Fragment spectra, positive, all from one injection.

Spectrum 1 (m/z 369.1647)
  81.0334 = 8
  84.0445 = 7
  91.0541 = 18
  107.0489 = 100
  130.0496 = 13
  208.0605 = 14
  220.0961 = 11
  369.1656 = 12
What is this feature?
C17H25N2O7+; most likely C17H24N2O7 as [M+H]+. No structure assigned. Confidence 0.86. Elutes at 83 s.
Annotated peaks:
  81.0334 = C5H5O+
  84.0445 = C4H6NO+
  91.0541 = C7H7+
  107.0489 = C7H7O+
  130.0496 = C5H8NO3+
  208.0605 = C10H10NO4+
  220.0961 = C12H14NO3+
  369.1656 = C17H25N2O7+ (precursor)

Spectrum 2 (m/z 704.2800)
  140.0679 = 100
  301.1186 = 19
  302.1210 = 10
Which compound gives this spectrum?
Tentative formulas, best first: C33H48NNaO12P+ 0.13. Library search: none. Elutes at 85 s.

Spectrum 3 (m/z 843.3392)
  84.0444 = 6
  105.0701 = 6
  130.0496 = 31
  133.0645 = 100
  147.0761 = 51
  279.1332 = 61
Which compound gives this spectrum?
Low-mass fragments fit 147.0761 C5H11N2O3+, 130.0496 C5H8NO3+, 105.0701 C8H9+, 84.0444 C4H6NO+. No confident formula. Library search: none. Elutes at 86 s.

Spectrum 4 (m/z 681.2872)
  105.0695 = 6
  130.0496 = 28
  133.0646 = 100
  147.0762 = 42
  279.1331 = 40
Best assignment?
Low-mass fragments fit 147.0762 C5H11N2O3+, 130.0496 C5H8NO3+, 105.0695 C8H9+. Tentative formulas, best first: C32H45N2O14+ 0.18. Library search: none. Elutes at 90 s.

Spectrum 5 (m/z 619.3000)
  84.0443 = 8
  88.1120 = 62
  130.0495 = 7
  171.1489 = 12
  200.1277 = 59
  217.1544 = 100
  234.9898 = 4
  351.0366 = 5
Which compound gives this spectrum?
Low-mass fragments fit 171.1489 C9H19N2O+, 130.0495 C5H8NO3+, 88.1120 C5H14N+, 84.0443 C4H6NO+. No confident formula. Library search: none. Elutes at 91 s.

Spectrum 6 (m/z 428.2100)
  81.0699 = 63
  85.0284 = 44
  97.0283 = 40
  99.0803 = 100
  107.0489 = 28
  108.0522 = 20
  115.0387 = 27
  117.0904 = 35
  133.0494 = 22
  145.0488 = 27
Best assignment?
Ion formula probably C17H34NO11+. The call may need more than this one scan. Confidence 0.55. Elutes at 99 s.
Annotated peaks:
  81.0699 = C6H9+
  85.0284 = C4H5O2+
  97.0283 = C5H5O2+
  99.0803 = C6H11O+
  107.0489 = C7H7O+
  115.0387 = C5H7O3+
  117.0904 = C6H13O2+
  133.0494 = C5H9O4+
  145.0488 = C6H9O4+

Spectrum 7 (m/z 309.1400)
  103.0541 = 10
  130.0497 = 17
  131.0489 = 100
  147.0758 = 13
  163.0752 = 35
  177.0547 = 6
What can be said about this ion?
Low-mass fragments fit 147.0758 C5H11N2O3+, 130.0497 C5H8NO3+, 103.0541 C8H7+. No confident formula. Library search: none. Elutes at 102 s.

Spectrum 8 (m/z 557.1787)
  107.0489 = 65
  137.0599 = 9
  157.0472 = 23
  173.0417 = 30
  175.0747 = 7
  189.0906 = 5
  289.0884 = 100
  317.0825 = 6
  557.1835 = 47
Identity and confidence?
Low-mass fragments fit 137.0599 C8H9O2+, 107.0489 C7H7O+. No confident formula. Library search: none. Elutes at 105 s.

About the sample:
Species: Cucumis melo
Instrument: Q Exactive
Study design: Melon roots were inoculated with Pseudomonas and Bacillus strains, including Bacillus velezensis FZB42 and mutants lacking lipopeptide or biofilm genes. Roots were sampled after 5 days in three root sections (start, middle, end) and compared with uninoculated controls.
Sample metadata: treatment: Bacillus velezensis FZB42; time: 5 days; material: root, start section; genotype: FZB42 bmyA mutant
Study: bacterized roots
